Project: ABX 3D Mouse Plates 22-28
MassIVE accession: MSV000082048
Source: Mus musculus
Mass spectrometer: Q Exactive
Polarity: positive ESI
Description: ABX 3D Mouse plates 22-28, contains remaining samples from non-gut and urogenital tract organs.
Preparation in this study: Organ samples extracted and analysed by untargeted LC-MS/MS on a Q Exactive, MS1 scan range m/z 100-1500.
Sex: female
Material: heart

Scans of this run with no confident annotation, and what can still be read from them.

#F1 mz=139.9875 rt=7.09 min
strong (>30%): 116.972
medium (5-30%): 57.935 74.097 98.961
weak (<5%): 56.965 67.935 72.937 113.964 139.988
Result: Reads as inorganic or metal-containing ion. This scan alone may not settle the call.

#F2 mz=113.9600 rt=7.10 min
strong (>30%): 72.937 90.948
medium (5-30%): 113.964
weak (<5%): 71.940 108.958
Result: Reads as inorganic or metal-containing ion.

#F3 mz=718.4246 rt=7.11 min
strong (>30%): 86.096 [C5H12N+] 184.073 535.360 [C29H52NaO7+]
medium (5-30%): 57.070 [C4H9+] 71.086 [C5H11+] 124.999 146.982 [C2H5NaO4P+] 195.063 [C8H12NaO4+] 341.305 [C21H41O3+] 536.365 659.350 [C31H57NaO11P+]
weak (<5%): 71.073 81.033 95.085 104.107 185.076 375.081 718.425 [C34H66NNaO11P+ precursor]
Result: Tentative composition C34H66NNaO11P+. Likely class: Glycerophospholipids.

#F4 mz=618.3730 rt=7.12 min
strong (>30%): 137.059 [C8H9O2+] 184.073 477.357
medium (5-30%): 57.070 [C4H9+] 71.086 [C5H11+] 79.055 [C6H7+] 81.070 [C6H9+] 86.096 [C5H12N+] 95.085 [C7H11+] 109.065 [C7H9O+] 341.304 [C21H41O3+]
weak (<5%): 69.070 81.033 85.101 [C6H13+] 469.868 542.758 551.295
Result: Tentative composition C29H58NNaO9P+. Another ion of the same compound would help confirm this.

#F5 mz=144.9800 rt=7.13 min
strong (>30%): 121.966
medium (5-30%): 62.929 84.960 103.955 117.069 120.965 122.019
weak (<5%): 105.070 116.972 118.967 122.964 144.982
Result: Reads as inorganic or metal-containing ion.

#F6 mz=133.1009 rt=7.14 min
strong (>30%): 91.054 [C7H7+] 105.070 [C8H9+] 133.101 [C10H13+ precursor]
medium (5-30%): 89.002 131.085
weak (<5%): 55.055 64.927 67.054 74.938 79.054 90.001 92.904 98.007 106.073 115.964 117.959 118.967
Result: Likely formula C10H14O ([M+H-H2O]+, ion C10H13+). This scan alone may not settle the call.
Candidates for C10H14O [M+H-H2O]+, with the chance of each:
4-tert-Butylphenol, CC(C)(C)c1ccc(O)cc1 (0.12)
p-Cymen-8-ol, Cc1ccc(C(C)(C)O)cc1 (0.04)
Cuminyl alcohol, CC(C)c1ccc(CO)cc1 (0.03)
none of these (0.81)

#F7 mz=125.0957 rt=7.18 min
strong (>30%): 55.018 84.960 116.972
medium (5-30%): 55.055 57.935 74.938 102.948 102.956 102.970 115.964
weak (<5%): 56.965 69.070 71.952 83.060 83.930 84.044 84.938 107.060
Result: Tentative composition C8H13O+. This scan alone may not settle the call.

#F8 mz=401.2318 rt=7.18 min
strong (>30%): 197.081 [C10H13O4+]
medium (5-30%): 93.070 [C7H9+] 95.085 [C7H11+] 133.101 [C10H13+] 184.073 [C9H12O4+•] 237.113
weak (<5%): 81.070 [C6H9+] 109.101 [C8H13+] 159.118 181.085 [C10H13O3+] 234.137
Result: Tentative composition C24H33O5+.

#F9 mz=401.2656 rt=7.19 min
strong (>30%): 197.080 [C10H13O4+] 401.266 [C23H38NaO4+ precursor]
medium (5-30%): 184.073 [C9H12O4+•]
weak (<5%): 53.054 79.913 86.096 93.070 [C7H9+] 129.121 370.187
Result: Tentative composition C23H38NaO4+. Another ion of the same compound would help confirm this.

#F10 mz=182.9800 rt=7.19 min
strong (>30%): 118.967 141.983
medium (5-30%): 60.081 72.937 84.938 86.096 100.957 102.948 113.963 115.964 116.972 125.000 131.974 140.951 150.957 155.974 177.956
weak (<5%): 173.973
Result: Reads as inorganic or metal-containing ion.

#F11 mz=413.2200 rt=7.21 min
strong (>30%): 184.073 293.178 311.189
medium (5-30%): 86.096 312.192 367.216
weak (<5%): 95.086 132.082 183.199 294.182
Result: Ranked ion formulas (unconfirmed): C19H33N4O4S+ 0.08. Precursor loses CH2O2 to 367.216. Fragments with one fitting formula: 86.096 C5H12N+.

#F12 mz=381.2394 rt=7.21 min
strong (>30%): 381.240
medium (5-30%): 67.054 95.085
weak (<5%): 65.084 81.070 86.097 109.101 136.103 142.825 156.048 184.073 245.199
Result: Fragments with one fitting formula: 109.101 C8H13+, 95.085 C7H11+, 81.070 C6H9+, 67.054 C5H7+.

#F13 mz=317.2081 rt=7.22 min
strong (>30%): 91.054 [C7H7+] 105.070 [C8H9+] 119.085 [C9H11+] 131.085 [C10H11+] 145.101 [C11H13+] 183.117 267.211 285.220 317.208 [C18H30NaO3+ precursor]
medium (5-30%): 67.054 [C5H7+] 81.070 [C6H9+] 93.070 [C7H9+] 95.085 [C7H11+] 117.070 [C9H9+] 133.101 [C10H13+] 159.117 [C12H15+] 187.148 [C14H19+] 201.128
Result: Tentative composition C18H30NaO3+. This scan alone may not settle the call.
Candidates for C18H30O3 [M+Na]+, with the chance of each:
NP-40, CC(C)(C)CC(C)(C)c1ccc(OCCOCCO)cc1 (0.26)
juvenile hormone I, CCC(=CCCC(C)=CC(=O)OC)CCC1OC1(C)CC (0.05)
none of these (0.69)

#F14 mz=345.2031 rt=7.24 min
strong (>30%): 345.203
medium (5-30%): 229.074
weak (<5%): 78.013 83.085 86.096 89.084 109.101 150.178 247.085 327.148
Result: Fragments with one fitting formula: 109.101 C8H13+, 86.096 C5H12N+, 83.085 C6H11+. Commonly read as 86.096 (leucine or isoleucine immonium), though other structures fit.

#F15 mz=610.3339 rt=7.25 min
strong (>30%): 85.028 [C4H5O2+] 184.073 [C5H15NO4P+] 425.326 [C25H45O5+]
medium (5-30%): 57.070 [C4H9+] 71.086 [C5H11+] 81.070 [C6H9+] 85.101 [C6H13+] 86.096 [C5H12N+] 95.085 [C7H11+] 159.065 [C7H11O4+] 185.076 426.330
weak (<5%): 57.034 67.054 83.086 97.101 [C7H13+] 109.101 [C8H13+] 341.306
Result: A weak lead: PS 22:1;O, C28H52NO11P, [M+H]+.
